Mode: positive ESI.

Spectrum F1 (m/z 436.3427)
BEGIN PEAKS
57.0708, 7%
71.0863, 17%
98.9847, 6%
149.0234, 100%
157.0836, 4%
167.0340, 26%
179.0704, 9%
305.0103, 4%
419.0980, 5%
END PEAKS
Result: Ion C26H46NO4+, likely [M+NH4]+ of C26H42O4; structure open. Observed at 24.8 min.
Assigned peaks: 57.0708 = C4H9+; 71.0863 = C5H11+; 149.0234 = C8H5O3+; 167.0340 = C8H7O4+; 179.0704 = C10H11O3+
Ranked candidates for C26H42O4 [M+NH4]+: Dinonyl phthalate, CCCCCCCCCOC(=O)c1ccccc1C(=O)OCCCCCCCCC (0.11); Octyl decyl phthalate, CCCCCCCCCCOC(=O)c1ccccc1C(=O)OCCCCCCCC (0.05); 1-O-heptyl 2-O-undecyl benzene-1,2-dicarboxylate, CCCCCCCCCCCOC(=O)c1ccccc1C(=O)OCCCCCCC (0.04); bis(2-ethylheptyl) benzene-1,2-dicarboxylate, CCCCCC(CC)COC(=O)c1ccccc1C(=O)OCC(CC)CCCCC (0.03); something else (0.77)

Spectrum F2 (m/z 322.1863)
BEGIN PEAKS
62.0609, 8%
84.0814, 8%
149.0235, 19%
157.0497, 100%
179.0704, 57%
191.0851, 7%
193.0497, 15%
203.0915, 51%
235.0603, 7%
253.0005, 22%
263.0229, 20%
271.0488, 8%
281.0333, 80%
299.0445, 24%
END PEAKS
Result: Composition C14H28NO7+; not identified further. This scan alone may not settle the call. Some main peaks are unassigned, so the spectrum may be mixed. Observed at 24.8 min.

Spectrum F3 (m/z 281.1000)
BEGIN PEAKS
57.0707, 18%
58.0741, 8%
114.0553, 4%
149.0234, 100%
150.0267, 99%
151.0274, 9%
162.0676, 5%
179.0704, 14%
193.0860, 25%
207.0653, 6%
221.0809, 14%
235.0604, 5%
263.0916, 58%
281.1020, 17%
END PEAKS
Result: Ion formula probably C12H18NaO6+. The call may need more than this one scan. Observed at 25.3 min.
Assigned peaks: 57.0707 = C4H9+; 149.0234 = C8H5O3+; 179.0704 = C10H11O3+; 193.0860 = C11H13O3+ (CH5NaO3 lost); 207.0653 = C11H11O4+ (CH7NaO2 lost); 221.0809 = C12H13O4+ (H5NaO2 lost); 281.1020 = precursor

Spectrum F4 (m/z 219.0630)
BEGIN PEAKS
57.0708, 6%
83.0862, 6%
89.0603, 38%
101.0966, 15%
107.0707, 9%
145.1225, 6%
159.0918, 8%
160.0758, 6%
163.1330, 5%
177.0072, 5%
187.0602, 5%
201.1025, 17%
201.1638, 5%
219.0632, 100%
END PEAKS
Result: Ion C10H12NaO4+, likely [M+Na]+ of C10H12O4; structure open. Observed at 24.8 min.

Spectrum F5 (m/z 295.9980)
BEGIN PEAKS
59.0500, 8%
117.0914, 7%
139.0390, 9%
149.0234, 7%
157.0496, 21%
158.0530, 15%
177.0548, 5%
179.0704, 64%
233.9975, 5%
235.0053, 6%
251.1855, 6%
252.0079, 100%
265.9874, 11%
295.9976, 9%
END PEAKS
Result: Reads as calcium adduct ion (CaC8H13O7Cl+). Observed at 25.4 min.

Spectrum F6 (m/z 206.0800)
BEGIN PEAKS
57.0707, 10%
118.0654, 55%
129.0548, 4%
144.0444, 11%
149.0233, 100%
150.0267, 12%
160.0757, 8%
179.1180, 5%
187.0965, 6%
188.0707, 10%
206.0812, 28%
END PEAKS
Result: Ion C11H12NO3+, likely [M+H]+ of C11H11NO3; structure open. Observed at 24.6 min.
Assigned peaks: 118.0654 = C8H8N+ (C3H4O3 lost); 144.0444 = C9H6NO+ (C2H6O2 lost); 149.0233 = C8H5O3+ (C3H7N lost); 160.0757 = C10H10NO+ (CH2O2 lost); 188.0707 = C11H10NO2+ (H2O lost); 206.0812 = precursor

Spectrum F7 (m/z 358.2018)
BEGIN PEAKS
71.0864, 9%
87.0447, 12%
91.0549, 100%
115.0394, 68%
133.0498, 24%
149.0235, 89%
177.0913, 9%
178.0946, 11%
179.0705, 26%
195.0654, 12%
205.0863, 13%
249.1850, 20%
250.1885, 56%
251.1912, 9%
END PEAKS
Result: Ion C21H28NO4+, likely [M+NH4]+ of C21H24O4; structure open. Observed at 24.7 min.
Assigned peaks: 71.0864 = C5H11+; 87.0447 = C4H7O2+; 91.0549 = C7H7+; 115.0394 = C5H7O3+; 133.0498 = C5H9O4+; 149.0235 = C8H5O3+; 177.0913 = C11H13O2+; 179.0705 = C10H11O3+; 195.0654 = C10H11O4+; 205.0863 = C12H13O3+; 249.1850 = C16H25O2+

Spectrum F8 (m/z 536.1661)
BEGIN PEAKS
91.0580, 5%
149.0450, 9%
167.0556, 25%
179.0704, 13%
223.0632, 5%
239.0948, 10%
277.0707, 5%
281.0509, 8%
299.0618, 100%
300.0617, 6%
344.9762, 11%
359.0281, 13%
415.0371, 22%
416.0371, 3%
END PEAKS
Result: Reads as siloxane background ion. Observed at 25.5 min.

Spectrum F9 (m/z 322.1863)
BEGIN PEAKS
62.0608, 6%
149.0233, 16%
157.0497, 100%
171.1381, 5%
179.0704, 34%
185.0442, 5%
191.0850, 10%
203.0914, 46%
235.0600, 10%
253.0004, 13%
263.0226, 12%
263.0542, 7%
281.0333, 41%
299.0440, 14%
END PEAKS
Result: Ion C14H28NO7+, likely [M+NH4]+ of C14H24O7; structure open. This scan alone may not settle the call. Observed at 24.6 min.
Assigned peaks: 149.0233 = C8H5O3+; 157.0497 = C7H9O4+; 171.1381 = C10H19O2+; 203.0914 = C9H15O5+
Ranked candidates for C14H24O7 [M+NH4]+: CCCCOC(=O)CC(O)(CC(=O)OCC)C(=O)OCC (0.14); triethyl 2-ethoxypropane-1,2,3-tricarboxylate, CCOC(=O)CC(CC(=O)OCC)(OCC)C(=O)OCC (0.06); diethyl 2-(diethoxymethyl)-3-formylbutanedioate, CCOC(=O)C(C=O)C(C(=O)OCC)C(OCC)OCC (0.04); something else (0.76)

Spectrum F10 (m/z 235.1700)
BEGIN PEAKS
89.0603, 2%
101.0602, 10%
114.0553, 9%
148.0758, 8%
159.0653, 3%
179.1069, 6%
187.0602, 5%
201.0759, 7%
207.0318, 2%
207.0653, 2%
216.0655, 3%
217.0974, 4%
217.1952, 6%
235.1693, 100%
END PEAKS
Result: Ion formula probably C15H23O2+. Observed at 24.9 min.

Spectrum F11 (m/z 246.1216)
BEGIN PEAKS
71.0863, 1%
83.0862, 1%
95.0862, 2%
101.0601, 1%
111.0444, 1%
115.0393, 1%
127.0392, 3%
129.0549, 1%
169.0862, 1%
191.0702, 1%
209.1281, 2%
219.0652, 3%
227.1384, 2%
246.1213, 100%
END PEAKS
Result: Fragments with one fitting formula: 111.0444 C6H7O2+, 101.0601 C5H9O2+, 95.0862 C7H11+, 83.0862 C6H11+, 71.0863 C5H11+. Formula: undetermined. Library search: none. Observed at 24.8 min.

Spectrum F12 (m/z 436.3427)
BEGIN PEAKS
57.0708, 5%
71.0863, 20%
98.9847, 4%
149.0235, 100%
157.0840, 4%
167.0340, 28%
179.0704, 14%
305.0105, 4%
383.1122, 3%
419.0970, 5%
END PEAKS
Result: Ion C26H46NO4+, likely [M+NH4]+ of C26H42O4; structure open. Observed at 25.0 min.
Assigned peaks: 57.0708 = C4H9+; 71.0863 = C5H11+; 149.0235 = C8H5O3+; 167.0340 = C8H7O4+; 179.0704 = C10H11O3+
Ranked candidates for C26H42O4 [M+NH4]+: Dinonyl phthalate, CCCCCCCCCOC(=O)c1ccccc1C(=O)OCCCCCCCCC (0.11); Octyl decyl phthalate, CCCCCCCCCCOC(=O)c1ccccc1C(=O)OCCCCCCCC (0.05); 1-O-heptyl 2-O-undecyl benzene-1,2-dicarboxylate, CCCCCCCCCCCOC(=O)c1ccccc1C(=O)OCCCCCCC (0.04); bis(2-ethylheptyl) benzene-1,2-dicarboxylate, CCCCCC(CC)COC(=O)c1ccccc1C(=O)OCC(CC)CCCCC (0.03); something else (0.77)

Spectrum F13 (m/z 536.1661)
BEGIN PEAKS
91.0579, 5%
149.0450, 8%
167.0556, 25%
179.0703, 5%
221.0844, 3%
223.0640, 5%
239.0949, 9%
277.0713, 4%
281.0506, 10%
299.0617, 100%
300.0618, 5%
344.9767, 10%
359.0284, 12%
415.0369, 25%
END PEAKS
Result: Reads as siloxane background ion. Observed at 24.8 min.

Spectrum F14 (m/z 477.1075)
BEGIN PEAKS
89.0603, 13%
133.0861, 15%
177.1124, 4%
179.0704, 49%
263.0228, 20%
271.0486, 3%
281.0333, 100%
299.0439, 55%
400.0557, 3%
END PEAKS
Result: Fragments with one fitting formula: 133.0861 C6H13O3+, 89.0603 C4H9O2+. Ranked ion formulas (unconfirmed): C20H21N4O8S+, score 0.27. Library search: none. Observed at 25.0 min.

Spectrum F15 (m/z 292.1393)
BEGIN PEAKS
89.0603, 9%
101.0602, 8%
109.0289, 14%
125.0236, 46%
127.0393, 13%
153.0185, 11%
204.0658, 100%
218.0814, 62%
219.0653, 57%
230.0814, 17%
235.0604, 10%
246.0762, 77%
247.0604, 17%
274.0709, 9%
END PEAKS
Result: Ion formula probably C12H22NO7+. Observed at 24.5 min.

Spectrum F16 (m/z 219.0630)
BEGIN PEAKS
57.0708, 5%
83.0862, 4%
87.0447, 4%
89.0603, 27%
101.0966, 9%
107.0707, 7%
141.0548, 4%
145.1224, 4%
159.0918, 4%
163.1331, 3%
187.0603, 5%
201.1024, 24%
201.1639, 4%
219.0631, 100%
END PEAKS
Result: Ion C10H12NaO4+, likely [M+Na]+ of C10H12O4; structure open. Observed at 25.1 min.

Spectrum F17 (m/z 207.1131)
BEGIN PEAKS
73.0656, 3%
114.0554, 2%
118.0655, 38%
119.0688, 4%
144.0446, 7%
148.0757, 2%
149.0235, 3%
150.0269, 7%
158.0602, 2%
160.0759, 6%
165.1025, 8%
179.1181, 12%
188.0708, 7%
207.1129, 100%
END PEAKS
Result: Ion formula probably C11H15N2O2+. Observed at 24.7 min.
Assigned peaks: 73.0656 = C4H9O+; 114.0554 = C5H8NO2+ (C6H7N lost); 118.0655 = C8H8N+ (C3H7NO2 lost); 144.0446 = C9H6NO+ (C2H9NO lost); 148.0757 = C9H10NO+ (C2H5NO lost); 158.0602 = C10H8NO+ (CH7NO lost); 160.0759 = C10H10NO+ (CH5NO lost); 165.1025 = C9H13N2O+ (C2H2O lost); 179.1181 = C10H15N2O+ (CO lost); 207.1129 = precursor

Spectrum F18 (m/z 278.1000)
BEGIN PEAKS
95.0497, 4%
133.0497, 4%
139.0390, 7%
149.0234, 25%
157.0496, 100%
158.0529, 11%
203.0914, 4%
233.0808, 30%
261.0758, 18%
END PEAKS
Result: Fragments with one fitting formula: 139.0390 C7H7O3+. Ranked ion formulas (unconfirmed): C12H17NNaO5+, score 0.19. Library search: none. Observed at 24.5 min.

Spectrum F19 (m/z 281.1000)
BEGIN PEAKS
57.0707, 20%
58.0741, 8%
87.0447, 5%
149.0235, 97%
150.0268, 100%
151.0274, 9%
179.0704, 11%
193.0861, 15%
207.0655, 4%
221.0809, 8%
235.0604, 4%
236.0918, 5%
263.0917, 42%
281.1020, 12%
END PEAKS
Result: Ion formula probably C12H18NaO6+. The call may need more than this one scan. Observed at 25.0 min.
Assigned peaks: 57.0707 = C4H9+; 87.0447 = C4H7O2+; 149.0235 = C8H5O3+; 179.0704 = C10H11O3+; 193.0861 = C11H13O3+ (CH5NaO3 lost); 221.0809 = C12H13O4+ (H5NaO2 lost); 281.1020 = precursor

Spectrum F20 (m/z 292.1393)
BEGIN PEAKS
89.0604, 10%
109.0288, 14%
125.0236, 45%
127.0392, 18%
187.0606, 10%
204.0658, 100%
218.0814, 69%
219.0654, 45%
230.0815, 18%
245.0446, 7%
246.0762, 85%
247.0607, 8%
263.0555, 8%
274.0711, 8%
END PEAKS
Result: Ion formula probably C12H22NO7+. Observed at 24.8 min.

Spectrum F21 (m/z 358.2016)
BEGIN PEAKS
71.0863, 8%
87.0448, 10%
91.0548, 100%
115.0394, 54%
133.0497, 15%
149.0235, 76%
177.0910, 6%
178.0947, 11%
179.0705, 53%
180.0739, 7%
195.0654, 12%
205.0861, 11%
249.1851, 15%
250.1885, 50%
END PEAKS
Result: Ion C21H28NO4+, likely [M+NH4]+ of C21H24O4; structure open. Observed at 25.3 min.
Assigned peaks: 71.0863 = C5H11+; 87.0448 = C4H7O2+; 91.0548 = C7H7+; 115.0394 = C5H7O3+; 133.0497 = C5H9O4+; 149.0235 = C8H5O3+; 177.0910 = C11H13O2+; 179.0705 = C10H11O3+; 195.0654 = C10H11O4+; 205.0861 = C12H13O3+; 249.1851 = C16H25O2+

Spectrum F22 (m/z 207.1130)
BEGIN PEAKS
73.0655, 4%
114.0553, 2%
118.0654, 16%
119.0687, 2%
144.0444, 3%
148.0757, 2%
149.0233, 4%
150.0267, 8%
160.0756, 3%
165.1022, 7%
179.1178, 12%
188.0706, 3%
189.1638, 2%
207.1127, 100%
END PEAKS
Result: Ion formula probably C11H15N2O2+. Observed at 24.4 min.
Assigned peaks: 73.0655 = C4H9O+; 114.0553 = C5H8NO2+ (C6H7N lost); 118.0654 = C8H8N+ (C3H7NO2 lost); 144.0444 = C9H6NO+ (C2H9NO lost); 148.0757 = C9H10NO+ (C2H5NO lost); 160.0756 = C10H10NO+ (CH5NO lost); 165.1022 = C9H13N2O+ (C2H2O lost); 179.1178 = C10H15N2O+ (CO lost); 207.1127 = precursor

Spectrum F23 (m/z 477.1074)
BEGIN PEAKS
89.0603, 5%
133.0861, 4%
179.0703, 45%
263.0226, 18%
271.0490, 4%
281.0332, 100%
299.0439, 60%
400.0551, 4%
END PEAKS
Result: Ranked ion formulas (unconfirmed): C20H21N4O8S+, score 0.19. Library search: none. Observed at 25.3 min.

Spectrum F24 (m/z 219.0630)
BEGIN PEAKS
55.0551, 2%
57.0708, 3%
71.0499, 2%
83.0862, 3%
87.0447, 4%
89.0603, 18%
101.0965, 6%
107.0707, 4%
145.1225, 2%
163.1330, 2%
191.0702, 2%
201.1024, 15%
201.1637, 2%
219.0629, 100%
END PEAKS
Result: Ion C10H12NaO4+, likely [M+Na]+ of C10H12O4; structure open. Observed at 25.3 min.

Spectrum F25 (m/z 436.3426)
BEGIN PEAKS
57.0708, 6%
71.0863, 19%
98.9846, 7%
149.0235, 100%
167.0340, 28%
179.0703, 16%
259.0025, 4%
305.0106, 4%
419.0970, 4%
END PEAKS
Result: Ion C26H46NO4+, likely [M+NH4]+ of C26H42O4; structure open. Observed at 25.3 min.
Assigned peaks: 57.0708 = C4H9+; 71.0863 = C5H11+; 149.0235 = C8H5O3+; 167.0340 = C8H7O4+; 179.0703 = C10H11O3+
Ranked candidates for C26H42O4 [M+NH4]+: Dinonyl phthalate, CCCCCCCCCOC(=O)c1ccccc1C(=O)OCCCCCCCCC (0.11); Octyl decyl phthalate, CCCCCCCCCCOC(=O)c1ccccc1C(=O)OCCCCCCCC (0.05); 1-O-heptyl 2-O-undecyl benzene-1,2-dicarboxylate, CCCCCCCCCCCOC(=O)c1ccccc1C(=O)OCCCCCCC (0.04); bis(2-ethylheptyl) benzene-1,2-dicarboxylate, CCCCCC(CC)COC(=O)c1ccccc1C(=O)OCC(CC)CCCCC (0.03); something else (0.77)

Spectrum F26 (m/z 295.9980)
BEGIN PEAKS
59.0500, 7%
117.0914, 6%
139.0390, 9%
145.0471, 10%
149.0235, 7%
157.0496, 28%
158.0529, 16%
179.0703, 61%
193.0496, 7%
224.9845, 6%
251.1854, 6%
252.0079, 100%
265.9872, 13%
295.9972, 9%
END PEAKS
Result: Reads as calcium adduct ion (CaC8H13O7Cl+). Observed at 25.1 min.

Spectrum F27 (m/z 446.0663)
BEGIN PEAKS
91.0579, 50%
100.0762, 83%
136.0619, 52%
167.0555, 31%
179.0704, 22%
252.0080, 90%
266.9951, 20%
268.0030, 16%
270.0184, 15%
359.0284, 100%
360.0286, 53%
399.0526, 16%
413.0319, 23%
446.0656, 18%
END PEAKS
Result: Fragments with one fitting formula: 136.0619 C5H6N5+, 100.0762 C5H10NO+. Commonly read as 136.0619 (protonated adenine), though other structures fit. Formula: undetermined. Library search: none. Observed at 25.4 min.

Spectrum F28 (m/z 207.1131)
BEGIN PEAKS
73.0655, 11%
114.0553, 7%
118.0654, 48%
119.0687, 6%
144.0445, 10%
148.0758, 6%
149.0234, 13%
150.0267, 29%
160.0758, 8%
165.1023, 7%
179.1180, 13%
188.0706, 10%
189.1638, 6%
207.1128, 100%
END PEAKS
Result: Ion formula probably C11H15N2O2+. Observed at 25.0 min.
Assigned peaks: 73.0655 = C4H9O+; 114.0553 = C5H8NO2+ (C6H7N lost); 118.0654 = C8H8N+ (C3H7NO2 lost); 144.0445 = C9H6NO+ (C2H9NO lost); 148.0758 = C9H10NO+ (C2H5NO lost); 160.0758 = C10H10NO+ (CH5NO lost); 165.1023 = C9H13N2O+ (C2H2O lost); 179.1180 = C10H15N2O+ (CO lost); 207.1128 = precursor

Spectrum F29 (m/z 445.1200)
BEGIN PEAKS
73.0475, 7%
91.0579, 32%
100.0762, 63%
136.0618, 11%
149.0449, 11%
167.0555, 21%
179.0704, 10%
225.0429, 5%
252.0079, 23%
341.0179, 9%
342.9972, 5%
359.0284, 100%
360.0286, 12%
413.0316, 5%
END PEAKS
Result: Ion formula probably C20H26KN2O5S+. Observed at 25.4 min.

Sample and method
Organism or sample type: Aspergillus nidulans
Acquired on: Q Exactive
Preparation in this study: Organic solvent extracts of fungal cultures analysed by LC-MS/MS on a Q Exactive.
Sample: strain: FGSC A4; extract: organic solvent extract; genotype: rpdA knockdown
Dataset: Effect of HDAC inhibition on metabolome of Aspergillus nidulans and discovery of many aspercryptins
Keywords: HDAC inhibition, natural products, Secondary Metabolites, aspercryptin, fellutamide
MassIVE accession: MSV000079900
